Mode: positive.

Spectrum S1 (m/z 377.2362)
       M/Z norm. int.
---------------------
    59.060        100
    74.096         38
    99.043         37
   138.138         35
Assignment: Best ion formula, uncertain: C18H34NO7+. The selected precursor is its M+1 isotope peak. The spectrum may be mixed. It comes off at 28.7 min. CE 30.

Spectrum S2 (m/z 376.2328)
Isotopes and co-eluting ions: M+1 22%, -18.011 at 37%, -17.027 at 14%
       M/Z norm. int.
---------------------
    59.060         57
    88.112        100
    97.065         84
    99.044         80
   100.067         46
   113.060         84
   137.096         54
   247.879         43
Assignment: Best ion formula, uncertain: C18H34NO7+. This scan alone may not settle the call. It comes off at 28.8 min. CE 30.
Peak assignments: 137.096 C9H13O+; 113.060 C6H9O2+; 99.044 C5H7O2+; 97.065 C6H9O+; 88.112 C5H14N+

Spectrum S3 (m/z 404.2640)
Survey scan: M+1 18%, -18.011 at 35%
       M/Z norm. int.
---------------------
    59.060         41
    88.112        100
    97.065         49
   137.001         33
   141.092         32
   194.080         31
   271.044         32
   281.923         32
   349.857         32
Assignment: Best ion formula, uncertain: C20H38NO7+. This scan alone may not settle the call. It comes off at 28.8 min. CE 30.
Peak assignments: 194.080 C10H12NO3+; 141.092 C8H13O2+; 97.065 C6H9O+; 88.112 C5H14N+

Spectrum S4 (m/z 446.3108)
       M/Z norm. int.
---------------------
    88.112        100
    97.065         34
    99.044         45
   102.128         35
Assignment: Best ion formula, uncertain: C23H44NO7+. This scan alone may not settle the call. The spectrum may be mixed. It comes off at 28.8 min. CE 30.
Peak assignments: 102.128 C6H16N+; 99.044 C5H7O2+; 97.065 C6H9O+; 88.112 C5H14N+

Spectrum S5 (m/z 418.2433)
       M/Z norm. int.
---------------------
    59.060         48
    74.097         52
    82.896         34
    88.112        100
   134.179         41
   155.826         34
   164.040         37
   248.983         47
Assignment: Best ion formula, uncertain: C20H36NO8+. Another ion of the same compound would help confirm this. Much of the strong signal is not assigned to this ion. The spectrum may be mixed. It comes off at 28.8 min. CE 30.

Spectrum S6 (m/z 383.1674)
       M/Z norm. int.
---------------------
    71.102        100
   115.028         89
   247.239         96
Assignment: Best ion formula, uncertain: C17H28NaO8+. Another ion of the same compound would help confirm this. Much of the strong signal is not assigned to this ion. The spectrum may be mixed. It comes off at 28.7 min. CE 30.

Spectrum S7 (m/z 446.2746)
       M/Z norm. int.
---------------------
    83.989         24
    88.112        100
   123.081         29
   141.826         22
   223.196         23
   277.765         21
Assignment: Best ion formula, uncertain: C22H40NO8+. This scan alone may not settle the call. The spectrum may be mixed. It comes off at 28.8 min. CE 30.
Peak assignments: 123.081 C8H11O+; 88.112 C5H14N+

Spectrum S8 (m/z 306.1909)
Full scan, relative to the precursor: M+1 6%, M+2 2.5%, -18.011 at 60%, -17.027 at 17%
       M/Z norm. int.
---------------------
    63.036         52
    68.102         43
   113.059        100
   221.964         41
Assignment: Best ion formula, uncertain: C14H28NO6+. This scan alone may not settle the call. Much of the strong signal is not assigned to this ion. It comes off at 28.7 min. CE 30.

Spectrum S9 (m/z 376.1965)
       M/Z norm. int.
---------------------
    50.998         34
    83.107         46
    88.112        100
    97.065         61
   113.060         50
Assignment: Best ion formula, uncertain: C17H30NO8+. The spectrum may be mixed. It comes off at 28.8 min. CE 30.
Peak assignments: 113.060 C6H9O2+; 97.065 C6H9O+; 88.112 C5H14N+

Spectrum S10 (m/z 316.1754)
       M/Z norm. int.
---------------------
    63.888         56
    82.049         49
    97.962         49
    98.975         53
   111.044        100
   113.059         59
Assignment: Best ion formula, uncertain: C15H26NO6+. The spectrum may be mixed. It comes off at 28.7 min. CE 30.

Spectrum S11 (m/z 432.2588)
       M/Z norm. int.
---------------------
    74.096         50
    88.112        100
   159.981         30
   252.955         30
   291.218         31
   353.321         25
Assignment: Best ion formula, uncertain: C21H38NO8+. This scan alone may not settle the call. The spectrum may be mixed. It comes off at 28.8 min. CE 30.
Peak assignments: 88.112 C5H14N+; 74.096 C4H12N+

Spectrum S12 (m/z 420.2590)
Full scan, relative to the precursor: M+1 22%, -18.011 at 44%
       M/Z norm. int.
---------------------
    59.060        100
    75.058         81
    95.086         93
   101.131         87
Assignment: The ion is C20H38NO8+. This scan alone may not settle the call. Much of the strong signal is not assigned to this ion. It comes off at 28.8 min. CE 30.

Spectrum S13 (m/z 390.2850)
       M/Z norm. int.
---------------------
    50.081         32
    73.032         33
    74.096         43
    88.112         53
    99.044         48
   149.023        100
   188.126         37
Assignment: Best ion formula, uncertain: C20H40NO6+. This scan alone may not settle the call. The spectrum may be mixed. It comes off at 28.8 min. CE 30.
Peak assignments: 149.023 C8H5O3+; 99.044 C5H7O2+; 88.112 C5H14N+; 74.096 C4H12N+

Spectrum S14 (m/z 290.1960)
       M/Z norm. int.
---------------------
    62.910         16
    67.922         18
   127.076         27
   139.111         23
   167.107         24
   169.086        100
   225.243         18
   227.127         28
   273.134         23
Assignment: Best ion formula, uncertain: C14H28NO5+. This scan alone may not settle the call. Much of the strong signal is not assigned to this ion. The spectrum may be mixed. It comes off at 28.8 min. CE 30.

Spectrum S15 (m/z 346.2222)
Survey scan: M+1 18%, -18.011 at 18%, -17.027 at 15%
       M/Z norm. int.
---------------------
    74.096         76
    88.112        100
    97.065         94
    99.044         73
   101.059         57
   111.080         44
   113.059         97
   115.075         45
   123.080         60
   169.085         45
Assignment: Best ion formula, uncertain: C17H32NO6+. This scan alone may not settle the call. It comes off at 28.8 min. CE 30.
Peak assignments: 169.085 C9H13O3+ loss of C8H19NO3; 123.080 C8H11O+; 115.075 C6H11O2+; 113.059 C6H9O2+; 111.080 C7H11O+; 101.059 C5H9O2+; 99.044 C5H7O2+; 97.065 C6H9O+; 88.112 C5H14N+; 74.096 C4H12N+
Candidates for C17H28O6 [M+NH4]+, with the chance of each: CCCCCCCCCCC(C(=O)O)C1(C(=O)O)CCC(=O)O1 21%; other 79%

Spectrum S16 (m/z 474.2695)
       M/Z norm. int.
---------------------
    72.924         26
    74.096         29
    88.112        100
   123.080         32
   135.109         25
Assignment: Small ions: 123.080 C8H11O+, 88.112 C5H14N+, 74.096 C4H12N+. The spectrum may be mixed. It comes off at 28.8 min. CE 30.

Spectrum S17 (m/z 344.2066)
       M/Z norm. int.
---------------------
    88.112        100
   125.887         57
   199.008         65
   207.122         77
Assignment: Best ion formula, uncertain: C17H30NO6+. The spectrum may be mixed. It comes off at 28.8 min. CE 30.
Peak assignments: 207.122 C9H19O5+ loss of C8H11NO; 88.112 C5H14N+

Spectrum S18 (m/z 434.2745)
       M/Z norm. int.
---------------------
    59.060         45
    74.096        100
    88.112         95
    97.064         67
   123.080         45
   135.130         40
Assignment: Best ion formula, uncertain: C21H40NO8+. This scan alone may not settle the call. The spectrum may be mixed. It comes off at 28.8 min. CE 30.
Peak assignments: 123.080 C8H11O+; 97.064 C6H9O+; 88.112 C5H14N+; 74.096 C4H12N+

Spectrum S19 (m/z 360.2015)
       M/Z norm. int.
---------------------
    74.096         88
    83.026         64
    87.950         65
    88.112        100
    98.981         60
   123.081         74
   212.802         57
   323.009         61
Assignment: Best ion formula, uncertain: C17H30NO7+. This scan alone may not settle the call. Much of the strong signal is not assigned to this ion. The spectrum may be mixed. It comes off at 28.8 min. CE 30.

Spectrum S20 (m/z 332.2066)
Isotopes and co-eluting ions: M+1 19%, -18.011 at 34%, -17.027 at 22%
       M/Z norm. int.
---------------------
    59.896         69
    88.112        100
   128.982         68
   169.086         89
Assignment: Best ion formula, uncertain: C16H30NO6+. It comes off at 28.8 min. CE 30.
Peak assignments: 169.086 C9H13O3+ loss of C7H17NO3; 128.982 C4HO5+; 88.112 C5H14N+

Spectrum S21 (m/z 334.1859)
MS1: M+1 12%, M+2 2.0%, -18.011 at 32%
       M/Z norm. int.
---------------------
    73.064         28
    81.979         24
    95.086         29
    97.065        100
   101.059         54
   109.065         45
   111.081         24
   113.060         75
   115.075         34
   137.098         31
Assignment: Likely formula C15H24O7 ([M+NH4]+, ion C15H28NO7+). It comes off at 28.7 min. CE 30.
Peak assignments: 115.075 C6H11O2+; 113.060 C6H9O2+; 111.081 C7H11O+; 109.065 C7H9O+; 101.059 C5H9O2+; 97.065 C6H9O+; 95.086 C7H11+; 73.064 C4H9O+

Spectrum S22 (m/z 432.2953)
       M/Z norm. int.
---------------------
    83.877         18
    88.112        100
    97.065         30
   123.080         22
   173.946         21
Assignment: Best ion formula, uncertain: C22H42NO7+. The spectrum may be mixed. It comes off at 28.8 min. CE 30.
Peak assignments: 123.080 C8H11O+; 97.065 C6H9O+; 88.112 C5H14N+

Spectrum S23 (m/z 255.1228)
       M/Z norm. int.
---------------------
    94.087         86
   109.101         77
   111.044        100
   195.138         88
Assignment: Best ion formula, uncertain: C13H19O5+. This scan alone may not settle the call. The spectrum may be mixed. It comes off at 28.8 min. CE 30.
Peak assignments: 111.044 C6H7O2+ loss of C7H12O3; 109.101 C8H13+ loss of C5H6O5

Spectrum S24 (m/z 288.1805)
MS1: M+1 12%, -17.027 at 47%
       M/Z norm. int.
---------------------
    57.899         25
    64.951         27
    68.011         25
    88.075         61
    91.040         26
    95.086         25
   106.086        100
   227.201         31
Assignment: The ion is C14H26NO5+. This scan alone may not settle the call. It comes off at 28.8 min. CE 30.
Peak assignments: 106.086 C4H12NO2+ loss of C10H14O3; 95.086 C7H11+ loss of C7H15NO5; 91.040 C3H7O3+ loss of C11H19NO2; 88.075 C4H10NO+

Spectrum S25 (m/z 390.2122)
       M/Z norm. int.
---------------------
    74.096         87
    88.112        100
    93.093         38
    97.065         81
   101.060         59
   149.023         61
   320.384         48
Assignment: Best ion formula, uncertain: C18H32NO8+. This scan alone may not settle the call. The spectrum may be mixed. It comes off at 28.8 min. CE 30.
Peak assignments: 149.023 C8H5O3+; 101.060 C5H9O2+; 97.065 C6H9O+

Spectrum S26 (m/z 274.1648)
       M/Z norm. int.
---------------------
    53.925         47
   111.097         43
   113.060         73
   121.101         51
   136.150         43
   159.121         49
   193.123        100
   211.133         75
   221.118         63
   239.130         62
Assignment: Best ion formula, uncertain: C13H24NO5+. The spectrum may be mixed. It comes off at 28.8 min. CE 30.

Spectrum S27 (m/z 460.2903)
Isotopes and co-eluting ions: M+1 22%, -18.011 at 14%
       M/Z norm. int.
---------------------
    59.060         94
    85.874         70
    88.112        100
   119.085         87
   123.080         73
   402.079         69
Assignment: Best ion formula, uncertain: C23H42NO8+. This scan alone may not settle the call. It comes off at 28.8 min. CE 30.
Peak assignments: 123.080 C8H11O+; 119.085 C9H11+; 88.112 C5H14N+

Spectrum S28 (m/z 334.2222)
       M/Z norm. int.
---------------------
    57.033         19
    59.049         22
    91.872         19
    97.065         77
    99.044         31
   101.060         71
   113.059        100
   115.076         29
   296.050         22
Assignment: Likely formula C16H28O6 ([M+NH4]+, ion C16H32NO6+). The spectrum may be mixed. It comes off at 28.8 min. CE 30.
Peak assignments: 115.076 C6H11O2+; 113.059 C6H9O2+; 101.060 C5H9O2+; 99.044 C5H7O2+; 97.065 C6H9O+; 59.049 C3H7O+; 57.033 C3H5O+

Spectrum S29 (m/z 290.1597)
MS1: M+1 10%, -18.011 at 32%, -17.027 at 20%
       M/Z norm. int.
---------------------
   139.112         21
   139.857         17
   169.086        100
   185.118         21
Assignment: Best ion formula, uncertain: C13H24NO6+. It comes off at 28.8 min. CE 30.
Peak assignments: 169.086 C9H13O3+ loss of C4H11NO3; 139.112 C9H15O+ loss of C4H9NO5

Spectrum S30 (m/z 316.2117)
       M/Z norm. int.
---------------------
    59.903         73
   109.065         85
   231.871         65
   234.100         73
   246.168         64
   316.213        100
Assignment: Best ion formula, uncertain: C16H30NO5+. The spectrum may be mixed. It comes off at 28.8 min. CE 30.

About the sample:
Organism: Caenorhabditis elegans
Mass spectrometer: Thermo Orbitrap ID-X Tribrid
Study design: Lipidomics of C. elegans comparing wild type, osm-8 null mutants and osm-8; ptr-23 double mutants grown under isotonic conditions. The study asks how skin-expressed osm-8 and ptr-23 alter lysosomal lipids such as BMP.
Sample metadata: medium: NGM plates with OP50, 51 mM NaCl; genotype: osm-8(dr170) ptr-23(dr180) double mutant; method: positive mode lipidomics, C18; time: day 1 adult; material: whole worms (day 1 adults)
Dataset: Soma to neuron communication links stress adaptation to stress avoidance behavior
